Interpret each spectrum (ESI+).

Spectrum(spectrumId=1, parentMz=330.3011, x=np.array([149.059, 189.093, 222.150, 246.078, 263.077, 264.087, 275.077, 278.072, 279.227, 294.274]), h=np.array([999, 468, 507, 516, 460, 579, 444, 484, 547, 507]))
Tentative composition C19H40NO3+. Much of the strong signal is not assigned to this ion. tR 319 s.

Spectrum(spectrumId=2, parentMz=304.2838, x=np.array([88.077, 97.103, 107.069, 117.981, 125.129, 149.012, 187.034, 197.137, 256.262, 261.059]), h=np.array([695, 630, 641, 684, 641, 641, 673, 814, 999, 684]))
Unassigned. tR 314 s.

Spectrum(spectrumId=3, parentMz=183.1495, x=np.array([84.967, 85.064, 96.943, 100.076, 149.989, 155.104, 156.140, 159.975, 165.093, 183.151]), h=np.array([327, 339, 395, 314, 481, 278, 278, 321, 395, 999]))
Tentative composition C10H19N2O+. The call may need more than this one scan. Much of the strong signal is not assigned to this ion. tR 310 s.

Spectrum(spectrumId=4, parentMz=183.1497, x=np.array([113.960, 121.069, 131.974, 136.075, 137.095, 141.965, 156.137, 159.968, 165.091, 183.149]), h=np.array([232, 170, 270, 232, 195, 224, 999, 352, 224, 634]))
Tentative composition C10H19N2O+. The call may need more than this one scan. tR 321 s.

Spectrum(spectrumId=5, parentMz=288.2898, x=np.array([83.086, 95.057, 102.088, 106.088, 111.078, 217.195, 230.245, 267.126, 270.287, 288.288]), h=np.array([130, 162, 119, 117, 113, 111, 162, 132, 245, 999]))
The ion is C17H38NO2+. A better scan would help confirm this. tR 309 s.

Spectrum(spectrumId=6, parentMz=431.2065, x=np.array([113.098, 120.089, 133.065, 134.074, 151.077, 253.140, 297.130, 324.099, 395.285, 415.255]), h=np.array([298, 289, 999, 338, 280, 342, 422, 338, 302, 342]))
Tentative composition C24H31O7+. A better scan would help confirm this. Much of the strong signal is not assigned to this ion. tR 317 s.

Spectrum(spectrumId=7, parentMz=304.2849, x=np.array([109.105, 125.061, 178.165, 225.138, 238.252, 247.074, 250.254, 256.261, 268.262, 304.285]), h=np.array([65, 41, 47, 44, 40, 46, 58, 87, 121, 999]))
Tentative composition C17H38NO3+. tR 311 s.

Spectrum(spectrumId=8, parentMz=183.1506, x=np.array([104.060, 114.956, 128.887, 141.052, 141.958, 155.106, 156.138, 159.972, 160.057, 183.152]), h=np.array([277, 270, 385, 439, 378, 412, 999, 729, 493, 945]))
Losses from the precursor: HCN to 156.138. Low-mass fragments fit 156.138 C9H18NO+. tR 308 s.

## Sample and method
Organism: Homo sapiens
MS platform: maXis
Sample metadata: extract: ethanol-water (1:1); material: skin swab; clinical group: healthy; method: C18 reverse phase, ESI positive, maXis
Dataset: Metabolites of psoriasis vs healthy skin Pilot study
